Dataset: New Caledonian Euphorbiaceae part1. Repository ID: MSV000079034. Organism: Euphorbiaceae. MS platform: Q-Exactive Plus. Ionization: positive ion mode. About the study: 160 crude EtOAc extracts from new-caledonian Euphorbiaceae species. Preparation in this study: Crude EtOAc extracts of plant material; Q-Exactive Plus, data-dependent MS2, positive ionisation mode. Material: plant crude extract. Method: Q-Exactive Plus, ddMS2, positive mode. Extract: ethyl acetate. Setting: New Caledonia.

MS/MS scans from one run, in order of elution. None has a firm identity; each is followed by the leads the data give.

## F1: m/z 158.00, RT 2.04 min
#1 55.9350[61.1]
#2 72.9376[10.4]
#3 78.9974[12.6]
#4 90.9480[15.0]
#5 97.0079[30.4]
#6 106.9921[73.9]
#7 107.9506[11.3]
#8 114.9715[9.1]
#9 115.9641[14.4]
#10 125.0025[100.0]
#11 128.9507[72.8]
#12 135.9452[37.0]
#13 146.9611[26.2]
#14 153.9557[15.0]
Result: Reads as inorganic or metal-containing ion. (p = 0.80)

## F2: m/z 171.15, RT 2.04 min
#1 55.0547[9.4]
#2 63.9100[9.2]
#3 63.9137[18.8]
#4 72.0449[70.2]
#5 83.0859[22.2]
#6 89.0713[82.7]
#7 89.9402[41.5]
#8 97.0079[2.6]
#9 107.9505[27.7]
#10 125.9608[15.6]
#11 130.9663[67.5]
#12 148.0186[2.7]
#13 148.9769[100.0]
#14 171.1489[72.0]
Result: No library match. No confident formula. By mass alone: 89.0713 C3H9N2O+, 83.0859 C6H11+, 72.0449 C3H6NO+, 55.0547 C4H7+.

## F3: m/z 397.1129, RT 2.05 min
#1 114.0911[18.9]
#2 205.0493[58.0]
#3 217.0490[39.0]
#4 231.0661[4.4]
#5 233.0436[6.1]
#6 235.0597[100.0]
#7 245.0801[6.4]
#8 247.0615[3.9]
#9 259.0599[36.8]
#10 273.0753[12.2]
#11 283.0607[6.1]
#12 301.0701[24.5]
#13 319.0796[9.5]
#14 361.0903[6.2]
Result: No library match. No confident formula.

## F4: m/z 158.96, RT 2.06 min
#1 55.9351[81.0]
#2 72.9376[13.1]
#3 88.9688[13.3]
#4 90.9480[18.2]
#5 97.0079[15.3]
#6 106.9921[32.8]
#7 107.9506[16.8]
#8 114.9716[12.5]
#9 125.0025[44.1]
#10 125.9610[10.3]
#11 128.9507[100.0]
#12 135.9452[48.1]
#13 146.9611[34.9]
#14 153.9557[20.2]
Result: Reads as inorganic or metal-containing ion. (p = 0.80)

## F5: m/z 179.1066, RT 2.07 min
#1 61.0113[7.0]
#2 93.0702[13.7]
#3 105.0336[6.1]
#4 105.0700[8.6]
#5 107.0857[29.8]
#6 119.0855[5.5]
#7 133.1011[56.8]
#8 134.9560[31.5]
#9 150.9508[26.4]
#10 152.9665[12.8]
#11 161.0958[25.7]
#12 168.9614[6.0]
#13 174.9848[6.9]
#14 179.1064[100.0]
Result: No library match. No confident formula. By mass alone: 119.0855 C9H11+, 107.0857 C8H11+, 105.0700 C8H9+, 93.0702 C7H9+.

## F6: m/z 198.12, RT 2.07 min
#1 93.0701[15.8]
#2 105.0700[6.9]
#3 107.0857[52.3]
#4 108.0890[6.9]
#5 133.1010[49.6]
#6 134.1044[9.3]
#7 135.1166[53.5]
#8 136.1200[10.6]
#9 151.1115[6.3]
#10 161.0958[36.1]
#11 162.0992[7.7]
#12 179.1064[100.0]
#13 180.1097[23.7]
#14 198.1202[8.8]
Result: [M+H]+ of C11H16O3, probably Loliolide, CC1(C)CC(O)CC2(C)OC(=O)C=C12. Likely class: Benzofurans. What was isolated is the M+1 isotope of that ion. (p = 0.79)

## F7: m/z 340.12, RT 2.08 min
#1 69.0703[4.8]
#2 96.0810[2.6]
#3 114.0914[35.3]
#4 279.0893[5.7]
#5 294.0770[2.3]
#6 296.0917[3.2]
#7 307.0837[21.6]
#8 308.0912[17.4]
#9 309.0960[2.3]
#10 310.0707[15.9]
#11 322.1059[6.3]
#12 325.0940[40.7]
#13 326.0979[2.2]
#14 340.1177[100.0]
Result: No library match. No confident formula. By mass alone: 96.0810 C6H10N+, 69.0703 C5H9+.

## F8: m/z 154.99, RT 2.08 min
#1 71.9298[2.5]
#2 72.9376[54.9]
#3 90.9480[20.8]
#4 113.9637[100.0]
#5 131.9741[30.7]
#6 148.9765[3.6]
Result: Reads as inorganic or metal-containing ion. (p = 0.80)

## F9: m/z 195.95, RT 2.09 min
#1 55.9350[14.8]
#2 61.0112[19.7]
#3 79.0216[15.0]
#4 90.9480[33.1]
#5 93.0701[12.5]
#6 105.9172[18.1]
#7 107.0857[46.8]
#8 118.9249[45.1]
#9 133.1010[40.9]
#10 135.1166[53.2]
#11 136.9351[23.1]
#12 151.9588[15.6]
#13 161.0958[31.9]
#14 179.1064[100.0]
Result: Probably not a sample metabolite as such: iron adduct ion, FeC4H4N4S+. This scan alone may not settle the call. (p = 0.95)

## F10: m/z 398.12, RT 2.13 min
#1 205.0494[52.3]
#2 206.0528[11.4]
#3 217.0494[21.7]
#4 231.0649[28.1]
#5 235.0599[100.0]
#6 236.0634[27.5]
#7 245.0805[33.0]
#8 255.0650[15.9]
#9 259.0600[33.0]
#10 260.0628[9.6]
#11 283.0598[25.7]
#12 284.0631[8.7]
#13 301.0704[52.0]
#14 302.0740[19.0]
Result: Reads as metal adduct ion. (p = 0.60)

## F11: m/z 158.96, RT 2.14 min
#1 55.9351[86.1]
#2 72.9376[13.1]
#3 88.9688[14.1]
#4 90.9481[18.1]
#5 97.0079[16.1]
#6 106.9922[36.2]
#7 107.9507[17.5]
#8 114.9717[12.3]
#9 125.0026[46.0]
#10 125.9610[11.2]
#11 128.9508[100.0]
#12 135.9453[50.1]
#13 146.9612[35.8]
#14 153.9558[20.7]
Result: Reads as inorganic or metal-containing ion. (p = 0.80)

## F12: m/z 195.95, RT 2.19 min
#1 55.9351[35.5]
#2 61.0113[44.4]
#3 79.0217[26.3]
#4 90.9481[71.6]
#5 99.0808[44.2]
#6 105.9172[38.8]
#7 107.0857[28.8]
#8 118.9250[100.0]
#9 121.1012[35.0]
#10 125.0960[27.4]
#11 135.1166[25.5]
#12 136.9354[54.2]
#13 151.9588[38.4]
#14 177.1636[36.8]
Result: Probably not a sample metabolite as such: iron adduct ion, FeC4H4N4S+. (p = 0.97)

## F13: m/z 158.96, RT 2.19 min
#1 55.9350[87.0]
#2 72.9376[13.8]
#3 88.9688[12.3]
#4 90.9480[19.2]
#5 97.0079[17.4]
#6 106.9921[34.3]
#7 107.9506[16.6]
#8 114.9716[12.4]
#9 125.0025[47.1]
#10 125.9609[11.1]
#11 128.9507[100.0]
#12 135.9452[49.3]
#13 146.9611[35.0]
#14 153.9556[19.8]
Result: Reads as inorganic or metal-containing ion. (p = 0.80)

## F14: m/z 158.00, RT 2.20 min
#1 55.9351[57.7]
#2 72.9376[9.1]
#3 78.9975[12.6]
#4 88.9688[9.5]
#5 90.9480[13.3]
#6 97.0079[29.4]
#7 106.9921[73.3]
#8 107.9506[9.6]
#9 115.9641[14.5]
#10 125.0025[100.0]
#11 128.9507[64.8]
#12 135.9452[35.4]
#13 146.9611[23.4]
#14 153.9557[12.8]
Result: Reads as inorganic or metal-containing ion. (p = 0.80)

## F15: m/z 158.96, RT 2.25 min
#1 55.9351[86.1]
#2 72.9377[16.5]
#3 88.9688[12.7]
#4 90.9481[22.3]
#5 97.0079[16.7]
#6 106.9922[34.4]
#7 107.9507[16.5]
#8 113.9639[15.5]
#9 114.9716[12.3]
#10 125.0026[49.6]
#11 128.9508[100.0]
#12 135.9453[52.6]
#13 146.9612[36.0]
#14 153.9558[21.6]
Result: Reads as inorganic or metal-containing ion. (p = 0.80)

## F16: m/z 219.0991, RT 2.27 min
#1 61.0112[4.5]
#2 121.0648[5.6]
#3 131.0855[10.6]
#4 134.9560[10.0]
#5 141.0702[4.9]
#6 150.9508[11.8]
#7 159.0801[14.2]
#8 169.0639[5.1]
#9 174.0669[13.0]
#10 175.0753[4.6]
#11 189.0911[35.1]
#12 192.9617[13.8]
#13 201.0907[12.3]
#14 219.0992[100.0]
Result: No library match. No confident formula.

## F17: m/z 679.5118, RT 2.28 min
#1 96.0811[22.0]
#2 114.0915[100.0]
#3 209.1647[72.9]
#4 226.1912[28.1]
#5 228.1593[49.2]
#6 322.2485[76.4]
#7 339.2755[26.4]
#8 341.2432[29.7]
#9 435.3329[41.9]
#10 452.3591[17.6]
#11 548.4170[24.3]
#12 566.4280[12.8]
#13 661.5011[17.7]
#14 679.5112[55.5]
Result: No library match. No confident formula. By mass alone: 114.0915 C6H12NO+, 96.0811 C6H10N+.

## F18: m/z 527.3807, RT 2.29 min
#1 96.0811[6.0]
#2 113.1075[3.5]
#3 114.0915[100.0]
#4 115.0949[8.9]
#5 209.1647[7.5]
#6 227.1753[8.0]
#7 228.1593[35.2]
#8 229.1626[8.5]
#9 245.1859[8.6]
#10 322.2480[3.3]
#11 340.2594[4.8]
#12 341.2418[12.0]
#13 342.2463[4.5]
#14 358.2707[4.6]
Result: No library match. No confident formula. By mass alone: 114.0915 C6H12NO+, 96.0811 C6H10N+.

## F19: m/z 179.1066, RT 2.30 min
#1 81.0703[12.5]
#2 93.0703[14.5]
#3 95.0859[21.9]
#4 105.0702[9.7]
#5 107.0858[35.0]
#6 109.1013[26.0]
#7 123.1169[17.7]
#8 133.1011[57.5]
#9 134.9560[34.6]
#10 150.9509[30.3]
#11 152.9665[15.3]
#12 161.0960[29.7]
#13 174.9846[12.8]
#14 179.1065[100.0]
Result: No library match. No confident formula. By mass alone: 123.1169 C9H15+, 109.1013 C8H13+, 107.0858 C8H11+, 105.0702 C8H9+, 95.0859 C7H11+, 93.0703 C7H9+, 81.0703 C6H9+.

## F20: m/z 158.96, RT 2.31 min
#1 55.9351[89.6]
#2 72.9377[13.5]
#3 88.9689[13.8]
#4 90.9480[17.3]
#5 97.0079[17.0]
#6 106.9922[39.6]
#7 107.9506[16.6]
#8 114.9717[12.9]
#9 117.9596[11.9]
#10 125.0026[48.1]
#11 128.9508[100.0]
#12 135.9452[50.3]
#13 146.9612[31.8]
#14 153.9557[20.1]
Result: Reads as inorganic or metal-containing ion. (p = 0.80)

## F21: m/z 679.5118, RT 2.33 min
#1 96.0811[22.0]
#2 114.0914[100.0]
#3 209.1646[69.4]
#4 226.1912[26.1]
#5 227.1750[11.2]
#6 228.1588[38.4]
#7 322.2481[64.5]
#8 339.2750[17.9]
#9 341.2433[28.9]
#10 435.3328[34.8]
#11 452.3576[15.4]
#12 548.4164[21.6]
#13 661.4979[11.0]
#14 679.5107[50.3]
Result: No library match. No confident formula. By mass alone: 96.0811 C6H10N+.

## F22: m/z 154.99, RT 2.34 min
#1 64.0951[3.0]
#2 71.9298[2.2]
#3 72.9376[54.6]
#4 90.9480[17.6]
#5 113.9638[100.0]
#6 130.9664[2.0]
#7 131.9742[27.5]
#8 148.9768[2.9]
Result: Reads as inorganic or metal-containing ion. (p = 0.80)

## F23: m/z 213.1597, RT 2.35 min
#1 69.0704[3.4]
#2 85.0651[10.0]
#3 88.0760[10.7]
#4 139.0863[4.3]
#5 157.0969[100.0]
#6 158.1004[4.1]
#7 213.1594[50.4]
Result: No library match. No confident formula. By mass alone: 88.0760 C4H10NO+, 85.0651 C5H9O+.

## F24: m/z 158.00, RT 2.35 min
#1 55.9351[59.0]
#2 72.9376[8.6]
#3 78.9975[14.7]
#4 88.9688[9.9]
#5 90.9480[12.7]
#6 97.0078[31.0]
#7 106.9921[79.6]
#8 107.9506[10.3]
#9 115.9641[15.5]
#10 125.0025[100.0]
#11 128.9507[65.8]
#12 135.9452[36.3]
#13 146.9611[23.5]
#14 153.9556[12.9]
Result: Reads as inorganic or metal-containing ion. (p = 0.80)

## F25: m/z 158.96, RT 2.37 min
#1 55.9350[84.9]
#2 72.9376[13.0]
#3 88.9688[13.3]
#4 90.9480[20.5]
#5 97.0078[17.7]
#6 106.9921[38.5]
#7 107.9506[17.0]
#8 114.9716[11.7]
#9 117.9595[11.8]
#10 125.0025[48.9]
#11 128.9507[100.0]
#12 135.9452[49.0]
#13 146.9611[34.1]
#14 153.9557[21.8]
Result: Reads as inorganic or metal-containing ion. (p = 0.80)

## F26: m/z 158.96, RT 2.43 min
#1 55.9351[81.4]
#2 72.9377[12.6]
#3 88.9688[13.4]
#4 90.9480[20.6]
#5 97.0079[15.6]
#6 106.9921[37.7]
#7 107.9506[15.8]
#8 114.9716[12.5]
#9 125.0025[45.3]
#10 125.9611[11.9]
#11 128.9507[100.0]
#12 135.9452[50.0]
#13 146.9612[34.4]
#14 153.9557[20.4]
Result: Reads as inorganic or metal-containing ion. (p = 0.80)

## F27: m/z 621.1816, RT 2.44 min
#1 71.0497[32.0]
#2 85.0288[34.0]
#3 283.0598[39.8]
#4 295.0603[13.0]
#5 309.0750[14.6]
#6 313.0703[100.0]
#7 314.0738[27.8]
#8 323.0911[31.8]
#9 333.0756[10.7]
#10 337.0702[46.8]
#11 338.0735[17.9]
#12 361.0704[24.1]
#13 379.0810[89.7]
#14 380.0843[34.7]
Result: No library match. No confident formula. By mass alone: 85.0288 C4H5O2+, 71.0497 C4H7O+.

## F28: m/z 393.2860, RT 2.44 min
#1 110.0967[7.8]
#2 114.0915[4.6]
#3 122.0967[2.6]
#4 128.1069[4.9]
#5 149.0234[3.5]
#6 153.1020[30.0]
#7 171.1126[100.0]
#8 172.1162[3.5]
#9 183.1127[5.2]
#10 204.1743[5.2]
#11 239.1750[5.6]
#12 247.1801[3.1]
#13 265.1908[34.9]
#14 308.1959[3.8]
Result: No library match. No confident formula. By mass alone: 110.0967 C7H12N+.

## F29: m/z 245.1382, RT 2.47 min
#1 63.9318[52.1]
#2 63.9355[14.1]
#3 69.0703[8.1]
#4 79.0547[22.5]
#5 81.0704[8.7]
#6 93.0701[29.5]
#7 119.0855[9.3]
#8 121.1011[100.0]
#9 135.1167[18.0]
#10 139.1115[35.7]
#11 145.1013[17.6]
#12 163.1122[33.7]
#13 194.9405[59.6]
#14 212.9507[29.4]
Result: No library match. No confident formula. By mass alone: 93.0701 C7H9+, 81.0704 C6H9+, 79.0547 C6H7+, 69.0703 C5H9+.
